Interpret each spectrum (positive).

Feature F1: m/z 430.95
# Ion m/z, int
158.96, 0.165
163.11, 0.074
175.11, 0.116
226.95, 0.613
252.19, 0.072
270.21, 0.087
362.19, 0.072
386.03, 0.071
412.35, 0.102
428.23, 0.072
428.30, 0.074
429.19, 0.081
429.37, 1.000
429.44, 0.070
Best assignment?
Likely inorganic or metal-containing ion. A better scan would help confirm this. Observed at 10.3 min.

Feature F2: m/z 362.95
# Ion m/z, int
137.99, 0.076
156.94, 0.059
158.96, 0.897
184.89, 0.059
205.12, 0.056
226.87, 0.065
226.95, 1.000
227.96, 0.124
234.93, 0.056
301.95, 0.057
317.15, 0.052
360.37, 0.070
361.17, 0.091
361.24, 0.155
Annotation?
Likely inorganic or metal-containing ion. Observed at 11.2 min.

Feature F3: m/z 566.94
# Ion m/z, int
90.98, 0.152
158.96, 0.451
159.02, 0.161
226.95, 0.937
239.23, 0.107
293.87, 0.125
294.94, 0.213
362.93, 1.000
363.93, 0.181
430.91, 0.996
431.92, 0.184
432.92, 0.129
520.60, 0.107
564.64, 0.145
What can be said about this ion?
Likely inorganic or metal-containing ion. A better scan would help confirm this. Observed at 11.6 min.

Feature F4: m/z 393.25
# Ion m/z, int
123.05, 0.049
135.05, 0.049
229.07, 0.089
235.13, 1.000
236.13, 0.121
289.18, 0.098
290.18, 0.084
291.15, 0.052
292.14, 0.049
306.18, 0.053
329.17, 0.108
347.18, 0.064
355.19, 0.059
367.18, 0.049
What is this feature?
Tentative composition C25H33N2O2+. Observed at 4.9 min.

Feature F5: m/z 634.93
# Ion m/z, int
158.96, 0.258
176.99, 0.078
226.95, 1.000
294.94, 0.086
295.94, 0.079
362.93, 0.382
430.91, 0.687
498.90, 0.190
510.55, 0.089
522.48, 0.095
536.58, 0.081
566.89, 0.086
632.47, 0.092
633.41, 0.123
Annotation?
Likely inorganic or metal-containing ion. Observed at 12.1 min.

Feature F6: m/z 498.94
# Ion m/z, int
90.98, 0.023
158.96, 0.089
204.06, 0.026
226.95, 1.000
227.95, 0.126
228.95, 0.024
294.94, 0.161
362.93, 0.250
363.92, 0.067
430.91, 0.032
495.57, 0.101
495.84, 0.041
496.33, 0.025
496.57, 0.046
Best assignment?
Likely inorganic or metal-containing ion. Observed at 12.5 min.

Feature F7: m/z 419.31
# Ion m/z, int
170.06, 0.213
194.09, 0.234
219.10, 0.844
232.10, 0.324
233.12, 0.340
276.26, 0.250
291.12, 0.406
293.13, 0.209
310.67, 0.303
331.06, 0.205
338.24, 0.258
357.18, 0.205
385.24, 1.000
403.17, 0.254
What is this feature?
Tentative composition C24H44NaO4+. This ion alone may not settle the call. Observed at 6.4 min.

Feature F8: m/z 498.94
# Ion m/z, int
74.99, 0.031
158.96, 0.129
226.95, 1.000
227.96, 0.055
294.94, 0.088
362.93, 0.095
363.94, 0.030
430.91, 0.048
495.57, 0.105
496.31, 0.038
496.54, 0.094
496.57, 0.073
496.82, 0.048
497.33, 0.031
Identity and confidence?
Likely inorganic or metal-containing ion. Observed at 11.9 min.

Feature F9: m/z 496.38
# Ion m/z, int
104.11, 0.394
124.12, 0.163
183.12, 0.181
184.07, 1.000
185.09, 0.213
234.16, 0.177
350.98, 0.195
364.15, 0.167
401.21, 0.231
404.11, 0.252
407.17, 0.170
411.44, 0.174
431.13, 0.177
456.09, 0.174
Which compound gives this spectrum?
Tentative composition C25H55NO6P+. Observed at 5.0 min.

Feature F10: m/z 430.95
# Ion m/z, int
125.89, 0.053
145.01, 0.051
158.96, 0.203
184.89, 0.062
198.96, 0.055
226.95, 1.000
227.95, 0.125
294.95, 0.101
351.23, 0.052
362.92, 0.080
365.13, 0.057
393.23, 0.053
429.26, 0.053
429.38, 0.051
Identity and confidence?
Likely inorganic or metal-containing ion. Observed at 11.5 min.

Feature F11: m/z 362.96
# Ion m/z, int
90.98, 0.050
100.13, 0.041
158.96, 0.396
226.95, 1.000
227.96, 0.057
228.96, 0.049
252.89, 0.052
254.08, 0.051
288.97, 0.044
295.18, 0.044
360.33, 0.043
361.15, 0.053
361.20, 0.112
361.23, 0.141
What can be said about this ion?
Likely inorganic or metal-containing ion. Observed at 11.7 min.

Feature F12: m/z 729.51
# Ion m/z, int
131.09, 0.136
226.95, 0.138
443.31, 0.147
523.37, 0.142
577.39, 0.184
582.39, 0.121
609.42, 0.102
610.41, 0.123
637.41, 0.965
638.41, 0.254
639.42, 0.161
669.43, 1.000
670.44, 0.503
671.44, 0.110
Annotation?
Tentative composition C38H74NaO11+. This ion alone may not settle the call. Observed at 10.2 min.

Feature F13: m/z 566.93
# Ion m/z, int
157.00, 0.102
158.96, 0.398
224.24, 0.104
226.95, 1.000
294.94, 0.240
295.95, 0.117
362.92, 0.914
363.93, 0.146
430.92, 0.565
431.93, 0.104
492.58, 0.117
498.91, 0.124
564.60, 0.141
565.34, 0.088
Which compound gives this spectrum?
Likely inorganic or metal-containing ion. Observed at 12.1 min.

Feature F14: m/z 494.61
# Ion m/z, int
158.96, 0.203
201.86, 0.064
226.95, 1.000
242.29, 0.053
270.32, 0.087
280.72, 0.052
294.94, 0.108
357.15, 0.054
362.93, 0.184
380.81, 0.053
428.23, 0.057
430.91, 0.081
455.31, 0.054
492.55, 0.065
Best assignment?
Likely inorganic or metal-containing ion. Observed at 11.6 min.

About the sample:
Sample origin: Cyanobacteria
Acquired on: maXis
Preparation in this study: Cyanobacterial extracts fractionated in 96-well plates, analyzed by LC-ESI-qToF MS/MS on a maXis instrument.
Sample: method: LC-ESI-qToF MS/MS, maXis
Study: Cyanobacteria
MassIVE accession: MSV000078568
